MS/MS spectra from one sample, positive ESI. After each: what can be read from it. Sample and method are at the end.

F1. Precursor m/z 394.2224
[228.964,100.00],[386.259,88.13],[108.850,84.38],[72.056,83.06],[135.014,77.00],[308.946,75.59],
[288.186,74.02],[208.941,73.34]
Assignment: Best ion formula, uncertain: C21H32NO6+. This scan alone may not settle the call. Much of the strong signal is not assigned to this ion. Elutes at 4.6 min. CE 23.

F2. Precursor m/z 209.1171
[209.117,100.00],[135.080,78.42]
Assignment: Best ion formula, uncertain: C12H17O3+. Elutes at 4.7 min. CE 23.
Assigned peaks: m/z 209.117 C12H17O3+ precursor | m/z 135.080 C9H11O+ loss of C3H6O2

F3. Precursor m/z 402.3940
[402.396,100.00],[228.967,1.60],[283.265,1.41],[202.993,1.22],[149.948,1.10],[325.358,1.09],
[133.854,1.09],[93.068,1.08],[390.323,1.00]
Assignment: Best ion formula, uncertain: C24H52NO3+. This scan alone may not settle the call. Elutes at 4.7 min. CE 23.

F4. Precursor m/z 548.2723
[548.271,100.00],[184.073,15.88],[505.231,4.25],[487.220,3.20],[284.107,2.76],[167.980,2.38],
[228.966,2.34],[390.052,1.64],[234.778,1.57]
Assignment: Composition C27H44NNaO7P+; not identified further. Class: Glycerophospholipids. This scan alone may not settle the call. Elutes at 4.7 min. CE 23.
Assigned peaks: m/z 548.271 C27H44NNaO7P+ precursor | m/z 505.231 C25H39NaO7P+ loss of C2H5N | m/z 487.220 C25H37NaO6P+ loss of C2H7NO | m/z 284.107 C20H14NO+

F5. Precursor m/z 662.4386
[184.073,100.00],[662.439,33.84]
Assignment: Best ion formula, uncertain: C34H65NO9P+. Elutes at 4.7 min. CE 23.
Assigned peaks: m/z 662.439 C34H65NO9P+ precursor | m/z 184.073 C5H15NO4P+

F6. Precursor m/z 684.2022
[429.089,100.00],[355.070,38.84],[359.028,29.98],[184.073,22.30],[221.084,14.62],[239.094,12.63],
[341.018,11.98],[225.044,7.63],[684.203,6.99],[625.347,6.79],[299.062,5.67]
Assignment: Reads as siloxane background ion. Elutes at 4.7 min. CE 23.

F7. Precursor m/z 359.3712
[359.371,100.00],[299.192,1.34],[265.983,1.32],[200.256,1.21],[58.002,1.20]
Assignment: Best ion formula, uncertain: C22H48NO2+. What was isolated is the M+1 isotope of that ion. Elutes at 4.7 min. CE 23.

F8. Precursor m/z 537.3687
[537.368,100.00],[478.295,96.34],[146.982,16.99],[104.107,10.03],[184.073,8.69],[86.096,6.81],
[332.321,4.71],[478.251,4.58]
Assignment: Neutral losses: C3H9N to 478.295. Elutes at 4.8 min. CE 23.

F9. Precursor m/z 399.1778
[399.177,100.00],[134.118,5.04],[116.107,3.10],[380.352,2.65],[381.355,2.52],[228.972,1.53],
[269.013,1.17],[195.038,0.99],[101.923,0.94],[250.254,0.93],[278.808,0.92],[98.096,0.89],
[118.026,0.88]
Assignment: Best ion formula, uncertain: C21H28NaO6+. This ion alone may not settle the call. Elutes at 4.8 min. CE 23.

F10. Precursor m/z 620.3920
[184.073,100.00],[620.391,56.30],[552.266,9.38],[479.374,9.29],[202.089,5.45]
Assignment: Best ion formula, uncertain: C31H59NO9P+. Class: Glycerophospholipids. Elutes at 4.8 min. CE 23.
Assigned peaks: m/z 620.391 C31H59NO9P+ precursor | m/z 479.374 C29H51O5+ | m/z 184.073 C5H15NO4P+

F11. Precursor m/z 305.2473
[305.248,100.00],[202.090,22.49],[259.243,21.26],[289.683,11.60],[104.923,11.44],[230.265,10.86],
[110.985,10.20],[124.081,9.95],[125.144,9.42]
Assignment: Best ion formula, uncertain: C20H33O2+. Elutes at 4.8 min. CE 23.

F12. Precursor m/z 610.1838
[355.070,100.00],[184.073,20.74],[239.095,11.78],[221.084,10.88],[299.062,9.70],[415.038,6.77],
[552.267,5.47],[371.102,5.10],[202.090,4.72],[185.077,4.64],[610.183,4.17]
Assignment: Reads as siloxane background ion. Elutes at 4.8 min. CE 23.

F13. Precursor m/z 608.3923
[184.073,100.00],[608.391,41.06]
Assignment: Probably PC 22:1;O, C30H59NO9P, as [M]+. Elutes at 4.8 min. CE 23.
Assigned peaks: m/z 608.391 C30H59NO9P+ precursor | m/z 184.073 C5H15NO4P+

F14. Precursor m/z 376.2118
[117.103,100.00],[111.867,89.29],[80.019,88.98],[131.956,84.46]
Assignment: Best ion formula, uncertain: C21H30NO5+. This scan alone may not settle the call. Elutes at 4.8 min. CE 23.

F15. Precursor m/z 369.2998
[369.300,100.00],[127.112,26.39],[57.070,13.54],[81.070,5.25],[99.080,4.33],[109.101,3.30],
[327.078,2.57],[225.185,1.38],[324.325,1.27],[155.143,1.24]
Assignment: Best ion formula, uncertain: C22H41O4+. Elutes at 4.9 min. CE 23.
Assigned peaks: m/z 369.300 C22H41O4+ precursor | m/z 225.185 C14H25O2+ | m/z 155.143 C10H19O+ | m/z 127.112 C8H15O+ | m/z 109.101 C8H13+ | m/z 99.080 C6H11O+ | m/z 81.070 C6H9+ | m/z 57.070 C4H9+

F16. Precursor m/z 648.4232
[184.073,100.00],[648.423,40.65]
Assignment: Best ion formula, uncertain: C33H63NO9P+. Elutes at 4.9 min. CE 23.
Assigned peaks: m/z 648.423 C33H63NO9P+ precursor | m/z 184.073 C5H15NO4P+

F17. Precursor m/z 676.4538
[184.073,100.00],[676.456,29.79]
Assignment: Best ion formula, uncertain: C35H67NO9P+. Elutes at 4.9 min. CE 23.
Assigned peaks: m/z 676.456 C35H67NO9P+ precursor | m/z 184.073 C5H15NO4P+

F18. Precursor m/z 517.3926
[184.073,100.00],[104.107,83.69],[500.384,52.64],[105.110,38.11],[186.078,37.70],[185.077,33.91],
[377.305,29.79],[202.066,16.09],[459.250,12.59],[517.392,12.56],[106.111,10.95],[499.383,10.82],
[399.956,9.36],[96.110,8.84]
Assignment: Neutral losses: H2O to 499.383. Elutes at 4.9 min. CE 23.

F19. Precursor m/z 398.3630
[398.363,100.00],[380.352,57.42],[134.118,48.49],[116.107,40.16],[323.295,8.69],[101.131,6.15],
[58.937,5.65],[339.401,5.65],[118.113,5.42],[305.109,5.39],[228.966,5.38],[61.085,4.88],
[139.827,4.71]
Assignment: Tentatively the lipid FA 18:1 amide of diisopropanolamine (C24H47NO3, [M+H]+). Elutes at 4.9 min. CE 23.
Assigned peaks: m/z 398.363 C24H48NO3+ precursor | m/z 380.352 C24H46NO2+ loss of H2O | m/z 323.295 C21H39O2+ loss of C3H9NO | m/z 134.118 C6H16NO2+ | m/z 116.107 C6H14NO+

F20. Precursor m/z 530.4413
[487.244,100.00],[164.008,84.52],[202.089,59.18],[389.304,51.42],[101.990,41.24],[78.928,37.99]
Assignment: Best ion formula, uncertain: C30H60NO6+. This scan alone may not settle the call. Much of the strong signal is not assigned to this ion. Elutes at 4.9 min. CE 23.

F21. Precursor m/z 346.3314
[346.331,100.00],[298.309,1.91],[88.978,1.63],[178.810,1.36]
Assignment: Composition C20H44NO3+; not identified further. Elutes at 4.9 min. CE 23.

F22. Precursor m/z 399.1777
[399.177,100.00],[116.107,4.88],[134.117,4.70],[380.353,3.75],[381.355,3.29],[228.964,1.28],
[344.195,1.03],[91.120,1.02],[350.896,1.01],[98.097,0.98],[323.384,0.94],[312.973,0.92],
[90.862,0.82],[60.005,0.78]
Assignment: Unassigned. Elutes at 5.0 min. CE 23.

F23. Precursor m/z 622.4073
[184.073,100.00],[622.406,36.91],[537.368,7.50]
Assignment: Tentatively the lipid PC 23:1;O (C31H60NO9P, [M+H]+). Elutes at 5.0 min. CE 23.
Assigned peaks: m/z 622.406 C31H61NO9P+ precursor | m/z 184.073 C5H15NO4P+

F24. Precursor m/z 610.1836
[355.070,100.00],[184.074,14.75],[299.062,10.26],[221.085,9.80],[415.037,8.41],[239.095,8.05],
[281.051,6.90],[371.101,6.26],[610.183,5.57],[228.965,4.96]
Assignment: Reads as siloxane background ion. Elutes at 5.0 min. CE 23.

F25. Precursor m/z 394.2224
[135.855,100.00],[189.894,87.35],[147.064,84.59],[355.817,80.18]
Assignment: Best ion formula, uncertain: C21H32NO6+. This ion alone may not settle the call. Elutes at 5.0 min. CE 23.

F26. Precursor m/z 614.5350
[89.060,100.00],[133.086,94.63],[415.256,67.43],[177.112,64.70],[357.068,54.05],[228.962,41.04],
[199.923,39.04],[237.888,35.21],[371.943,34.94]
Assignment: Composition C36H72NO6+; not identified further. This scan alone may not settle the call. Elutes at 5.1 min. CE 23.

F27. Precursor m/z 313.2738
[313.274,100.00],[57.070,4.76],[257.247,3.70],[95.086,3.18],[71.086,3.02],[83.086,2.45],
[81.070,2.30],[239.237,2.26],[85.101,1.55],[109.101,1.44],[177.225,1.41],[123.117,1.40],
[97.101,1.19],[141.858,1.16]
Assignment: Probably MG 16:0, C19H38O4, as [M+H-H2O]+. Elutes at 5.1 min. CE 23.
Assigned peaks: m/z 313.274 C19H37O3+ precursor | m/z 257.247 C16H33O2+ loss of C3H4O | m/z 239.237 C16H31O+ loss of C3H6O2 | m/z 123.117 C9H15+ | m/z 109.101 C8H13+ | m/z 97.101 C7H13+ | m/z 95.086 C7H11+ | m/z 85.101 C6H13+ | m/z 83.086 C6H11+ | m/z 81.070 C6H9+ | m/z 71.086 C5H11+ | m/z 57.070 C4H9+

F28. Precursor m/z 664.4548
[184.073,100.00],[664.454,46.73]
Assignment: Ion C34H67NO9P+, likely [M+H]+ of C34H66NO9P; structure open. Class: Glycerophospholipids. Elutes at 5.1 min. CE 23.
Assigned peaks: m/z 664.454 C34H67NO9P+ precursor | m/z 184.073 C5H15NO4P+

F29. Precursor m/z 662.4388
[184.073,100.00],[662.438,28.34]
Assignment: Ion C34H65NO9P+, likely [M+H-H2O]+ of C34H66NO10P; structure open. Elutes at 5.1 min. CE 23.
Assigned peaks: m/z 662.438 C34H65NO9P+ precursor | m/z 184.073 C5H15NO4P+

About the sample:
Species: Homo sapiens
Mass spectrometer: Thermo Orbitrap Exploris 240
Study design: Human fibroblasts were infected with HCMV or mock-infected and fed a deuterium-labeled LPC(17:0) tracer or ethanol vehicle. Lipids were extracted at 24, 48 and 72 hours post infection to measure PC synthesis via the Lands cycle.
Time: 48 hours post infection
Treatment: mock infection
Strain: HFF-hTERT fibroblasts
Material: cultured fibroblast cells
This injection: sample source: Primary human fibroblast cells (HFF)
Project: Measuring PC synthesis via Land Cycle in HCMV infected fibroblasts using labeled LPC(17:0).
